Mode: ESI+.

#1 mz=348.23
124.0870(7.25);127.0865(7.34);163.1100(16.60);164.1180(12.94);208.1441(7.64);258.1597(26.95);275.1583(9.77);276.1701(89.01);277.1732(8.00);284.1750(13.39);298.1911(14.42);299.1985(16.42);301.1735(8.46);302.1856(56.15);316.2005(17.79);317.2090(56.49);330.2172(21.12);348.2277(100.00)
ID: By mass alone: 124.0870 C6H10N3+. No formula scored well. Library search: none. RT 3.3 min.

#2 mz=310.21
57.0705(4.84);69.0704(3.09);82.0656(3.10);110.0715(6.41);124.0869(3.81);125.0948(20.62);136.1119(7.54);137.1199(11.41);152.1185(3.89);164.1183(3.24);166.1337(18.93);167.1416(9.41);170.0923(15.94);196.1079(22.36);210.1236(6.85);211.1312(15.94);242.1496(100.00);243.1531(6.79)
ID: By mass alone: 110.0715 C5H8N3+. No formula scored well. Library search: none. RT 3.3 min.

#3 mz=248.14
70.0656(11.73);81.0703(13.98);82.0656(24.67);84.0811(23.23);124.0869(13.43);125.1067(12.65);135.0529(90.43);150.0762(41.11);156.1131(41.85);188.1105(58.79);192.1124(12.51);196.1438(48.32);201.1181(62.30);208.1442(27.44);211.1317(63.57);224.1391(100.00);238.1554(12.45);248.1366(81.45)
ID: By mass alone: 156.1131 C7H14N3O+, 125.1067 C7H13N2+, 124.0869 C6H10N3+, 84.0811 C5H10N+, 82.0656 C5H8N+, 81.0703 C6H9+, 70.0656 C4H8N+. No formula scored well. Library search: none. RT 3.3 min.

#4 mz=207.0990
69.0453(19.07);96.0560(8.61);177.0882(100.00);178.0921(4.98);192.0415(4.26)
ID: By mass alone: 69.0453 C3H5N2+. No formula scored well. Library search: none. RT 3.4 min.

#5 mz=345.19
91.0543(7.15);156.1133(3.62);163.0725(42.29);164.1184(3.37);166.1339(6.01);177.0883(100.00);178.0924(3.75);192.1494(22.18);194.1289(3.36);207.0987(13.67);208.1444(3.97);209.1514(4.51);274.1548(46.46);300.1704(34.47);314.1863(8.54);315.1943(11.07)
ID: By mass alone: 166.1339 C9H16N3+, 91.0543 C7H7+. No formula scored well. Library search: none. RT 3.4 min.

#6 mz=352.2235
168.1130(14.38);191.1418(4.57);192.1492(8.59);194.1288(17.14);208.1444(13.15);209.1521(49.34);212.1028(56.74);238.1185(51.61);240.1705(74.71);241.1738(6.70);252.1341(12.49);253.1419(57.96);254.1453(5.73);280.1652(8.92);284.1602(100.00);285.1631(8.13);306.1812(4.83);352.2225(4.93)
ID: By mass alone: 168.1130 C8H14N3O+. No formula scored well. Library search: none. RT 3.4 min.

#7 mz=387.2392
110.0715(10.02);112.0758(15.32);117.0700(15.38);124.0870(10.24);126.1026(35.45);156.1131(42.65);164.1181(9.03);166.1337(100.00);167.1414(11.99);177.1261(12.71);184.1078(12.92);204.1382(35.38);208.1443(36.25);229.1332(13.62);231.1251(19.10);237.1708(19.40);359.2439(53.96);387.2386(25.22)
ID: By mass alone: 166.1337 C9H16N3+, 164.1181 C9H14N3+, 156.1131 C7H14N3O+, 126.1026 C6H12N3+, 124.0870 C6H10N3+, 117.0700 C9H9+, 112.0758 C6H10NO+, 110.0715 C5H8N3+. No formula scored well. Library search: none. RT 3.4 min.

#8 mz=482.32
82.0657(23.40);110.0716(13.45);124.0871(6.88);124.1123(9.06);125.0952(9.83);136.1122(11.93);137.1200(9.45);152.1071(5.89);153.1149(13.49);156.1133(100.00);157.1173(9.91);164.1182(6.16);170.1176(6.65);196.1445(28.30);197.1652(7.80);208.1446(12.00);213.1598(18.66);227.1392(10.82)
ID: By mass alone: 164.1182 C9H14N3+, 156.1133 C7H14N3O+, 152.1071 C9H14NO+, 136.1122 C9H14N+, 124.1123 C8H14N+, 124.0871 C6H10N3+, 82.0657 C5H8N+. No formula scored well. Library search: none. RT 3.4 min.

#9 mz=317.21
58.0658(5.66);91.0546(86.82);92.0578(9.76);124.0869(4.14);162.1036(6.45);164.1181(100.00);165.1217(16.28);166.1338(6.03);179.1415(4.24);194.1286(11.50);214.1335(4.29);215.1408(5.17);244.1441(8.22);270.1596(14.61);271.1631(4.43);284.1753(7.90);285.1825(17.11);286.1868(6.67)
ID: By mass alone: 166.1338 C9H16N3+, 164.1181 C9H14N3+, 91.0546 C7H7+, 58.0658 C3H8N+. No formula scored well. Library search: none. RT 3.4 min.

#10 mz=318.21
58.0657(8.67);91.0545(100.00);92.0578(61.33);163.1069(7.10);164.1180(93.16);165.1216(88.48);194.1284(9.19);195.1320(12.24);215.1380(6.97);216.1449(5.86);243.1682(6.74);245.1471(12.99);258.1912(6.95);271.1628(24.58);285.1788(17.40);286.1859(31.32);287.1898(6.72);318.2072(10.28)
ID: By mass alone: 91.0545 C7H7+, 58.0657 C3H8N+. No formula scored well. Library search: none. RT 3.5 min.

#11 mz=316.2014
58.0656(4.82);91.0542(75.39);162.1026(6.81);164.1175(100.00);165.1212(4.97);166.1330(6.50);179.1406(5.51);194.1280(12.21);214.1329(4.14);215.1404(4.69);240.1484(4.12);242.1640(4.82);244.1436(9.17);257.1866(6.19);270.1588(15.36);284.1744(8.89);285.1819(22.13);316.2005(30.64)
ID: By mass alone: 162.1026 C9H12N3+, 91.0542 C7H7+. No formula scored well. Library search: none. RT 3.5 min.

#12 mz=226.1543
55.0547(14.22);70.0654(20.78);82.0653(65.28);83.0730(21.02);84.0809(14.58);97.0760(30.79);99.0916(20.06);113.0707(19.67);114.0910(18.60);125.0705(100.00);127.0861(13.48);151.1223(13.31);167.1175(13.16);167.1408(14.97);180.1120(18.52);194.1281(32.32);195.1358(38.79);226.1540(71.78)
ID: By mass alone: 113.0707 C5H9N2O+, 99.0916 C5H11N2+, 97.0760 C5H9N2+, 84.0809 C5H10N+, 82.0653 C5H8N+, 70.0654 C4H8N+, 55.0547 C4H7+. No formula scored well. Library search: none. RT 3.5 min.

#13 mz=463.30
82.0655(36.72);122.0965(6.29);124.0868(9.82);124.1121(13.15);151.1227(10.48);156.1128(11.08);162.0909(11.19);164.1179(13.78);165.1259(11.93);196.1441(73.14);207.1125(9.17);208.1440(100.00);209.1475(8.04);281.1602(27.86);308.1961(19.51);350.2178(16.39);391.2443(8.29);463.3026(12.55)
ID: By mass alone: 164.1179 C9H14N3+, 156.1128 C7H14N3O+, 151.1227 C9H15N2+, 124.1121 C8H14N+, 124.0868 C6H10N3+, 122.0965 C8H12N+, 82.0655 C5H8N+. No formula scored well. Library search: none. RT 3.5 min.

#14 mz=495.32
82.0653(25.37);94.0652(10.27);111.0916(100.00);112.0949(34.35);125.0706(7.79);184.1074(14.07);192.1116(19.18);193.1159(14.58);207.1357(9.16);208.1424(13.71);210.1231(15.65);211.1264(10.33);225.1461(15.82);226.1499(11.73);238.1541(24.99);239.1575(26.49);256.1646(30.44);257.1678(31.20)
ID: By mass alone: 111.0916 C6H11N2+, 94.0652 C6H8N+, 82.0653 C5H8N+. No formula scored well. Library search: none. RT 3.5 min.

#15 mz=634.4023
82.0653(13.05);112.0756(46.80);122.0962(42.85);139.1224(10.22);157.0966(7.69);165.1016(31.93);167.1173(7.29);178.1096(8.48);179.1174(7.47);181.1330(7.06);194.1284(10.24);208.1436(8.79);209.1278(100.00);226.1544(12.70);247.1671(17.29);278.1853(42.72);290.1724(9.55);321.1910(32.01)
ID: By mass alone: 122.0962 C8H12N+, 82.0653 C5H8N+. No formula scored well. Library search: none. RT 3.7 min.

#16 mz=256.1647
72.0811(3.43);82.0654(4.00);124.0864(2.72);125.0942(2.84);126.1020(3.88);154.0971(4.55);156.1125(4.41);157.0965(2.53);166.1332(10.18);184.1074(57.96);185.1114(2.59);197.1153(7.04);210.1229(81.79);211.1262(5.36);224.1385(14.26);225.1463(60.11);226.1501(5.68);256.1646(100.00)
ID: By mass alone: 154.0971 C7H12N3O+. No formula scored well. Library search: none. RT 3.7 min.

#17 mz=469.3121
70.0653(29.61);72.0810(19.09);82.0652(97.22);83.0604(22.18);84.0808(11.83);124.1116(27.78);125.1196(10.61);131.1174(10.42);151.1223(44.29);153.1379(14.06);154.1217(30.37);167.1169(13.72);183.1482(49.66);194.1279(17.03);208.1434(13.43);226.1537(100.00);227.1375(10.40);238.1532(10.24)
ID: By mass alone: 124.1116 C8H14N+, 84.0808 C5H10N+, 83.0604 C4H7N2+, 82.0652 C5H8N+, 72.0810 C4H10N+, 70.0653 C4H8N+. No formula scored well. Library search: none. RT 3.7 min.

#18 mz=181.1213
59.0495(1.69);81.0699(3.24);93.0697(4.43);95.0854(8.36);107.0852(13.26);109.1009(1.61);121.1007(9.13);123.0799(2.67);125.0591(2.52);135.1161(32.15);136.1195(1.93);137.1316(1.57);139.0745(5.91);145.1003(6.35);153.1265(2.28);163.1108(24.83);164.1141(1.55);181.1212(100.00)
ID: By mass alone: 121.1007 C9H13+, 109.1009 C8H13+, 107.0852 C8H11+, 95.0854 C7H11+, 93.0697 C7H9+, 81.0699 C6H9+, 59.0495 C3H7O+. No formula scored well. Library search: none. RT 3.7 min.

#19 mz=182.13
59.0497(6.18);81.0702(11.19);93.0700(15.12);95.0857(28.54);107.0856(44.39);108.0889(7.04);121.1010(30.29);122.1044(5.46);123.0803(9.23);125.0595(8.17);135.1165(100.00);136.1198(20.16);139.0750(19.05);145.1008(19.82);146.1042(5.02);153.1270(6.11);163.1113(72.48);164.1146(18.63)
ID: By mass alone: 135.1165 C10H15+, 121.1010 C9H13+, 107.0856 C8H11+, 95.0857 C7H11+, 93.0700 C7H9+, 81.0702 C6H9+, 59.0497 C3H7O+. No formula scored well. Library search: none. RT 3.7 min.

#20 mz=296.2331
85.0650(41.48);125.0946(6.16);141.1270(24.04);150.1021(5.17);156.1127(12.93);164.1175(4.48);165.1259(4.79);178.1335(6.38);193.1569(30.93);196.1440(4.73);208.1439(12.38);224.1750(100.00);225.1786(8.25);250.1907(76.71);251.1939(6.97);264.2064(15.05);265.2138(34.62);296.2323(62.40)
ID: By mass alone: 156.1127 C7H14N3O+, 150.1021 C8H12N3+, 85.0650 C5H9O+. No formula scored well. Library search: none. RT 3.7 min.

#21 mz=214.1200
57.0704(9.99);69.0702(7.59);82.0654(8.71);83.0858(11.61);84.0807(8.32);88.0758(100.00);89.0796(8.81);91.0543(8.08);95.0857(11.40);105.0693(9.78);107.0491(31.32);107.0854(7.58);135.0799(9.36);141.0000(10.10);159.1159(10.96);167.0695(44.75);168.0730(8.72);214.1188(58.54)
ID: By mass alone: 107.0854 C8H11+, 105.0693 C8H9+, 95.0857 C7H11+, 91.0543 C7H7+, 88.0758 C4H10NO+, 84.0807 C5H10N+, 83.0858 C6H11+, 82.0654 C5H8N+, 69.0702 C5H9+, 57.0704 C4H9+. No formula scored well. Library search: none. RT 3.7 min.

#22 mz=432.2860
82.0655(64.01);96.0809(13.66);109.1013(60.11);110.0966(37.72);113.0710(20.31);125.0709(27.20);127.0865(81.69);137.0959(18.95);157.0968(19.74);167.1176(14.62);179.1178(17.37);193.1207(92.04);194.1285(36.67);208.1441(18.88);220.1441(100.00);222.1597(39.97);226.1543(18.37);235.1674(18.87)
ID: By mass alone: 113.0710 C5H9N2O+, 110.0966 C7H12N+, 109.1013 C8H13+, 96.0809 C6H10N+, 82.0655 C5H8N+. No formula scored well. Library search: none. RT 3.7 min.

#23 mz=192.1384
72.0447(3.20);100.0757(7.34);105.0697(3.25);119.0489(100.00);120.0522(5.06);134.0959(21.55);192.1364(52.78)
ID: By mass alone: 134.0959 C9H12N+, 100.0757 C5H10NO+. No formula scored well. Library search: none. RT 3.8 min.

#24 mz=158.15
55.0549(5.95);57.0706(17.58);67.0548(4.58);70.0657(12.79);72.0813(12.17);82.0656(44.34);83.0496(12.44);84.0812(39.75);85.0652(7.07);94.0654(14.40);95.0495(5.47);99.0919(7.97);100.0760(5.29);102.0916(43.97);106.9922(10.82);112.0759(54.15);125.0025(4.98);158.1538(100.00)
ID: No formula scored well. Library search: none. RT 3.9 min.

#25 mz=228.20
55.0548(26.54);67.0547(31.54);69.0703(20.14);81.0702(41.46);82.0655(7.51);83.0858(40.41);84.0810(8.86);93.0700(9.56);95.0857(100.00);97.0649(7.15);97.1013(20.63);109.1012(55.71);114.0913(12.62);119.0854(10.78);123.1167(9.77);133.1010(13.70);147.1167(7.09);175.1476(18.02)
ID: No formula scored well. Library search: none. RT 3.9 min.

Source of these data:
Organism or sample type: Euphorbiaceae
Mass spectrometer: Q-Exactive Plus
Preparation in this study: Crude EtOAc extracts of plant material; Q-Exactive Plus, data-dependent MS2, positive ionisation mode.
Method: Q-Exactive Plus, ddMS2, positive mode
Material: plant crude extract
Extract: ethyl acetate
Setting: New Caledonia
Project: New Caledonian Euphorbiaceae part1
Tags: euphorbiaceae, new-caledonia
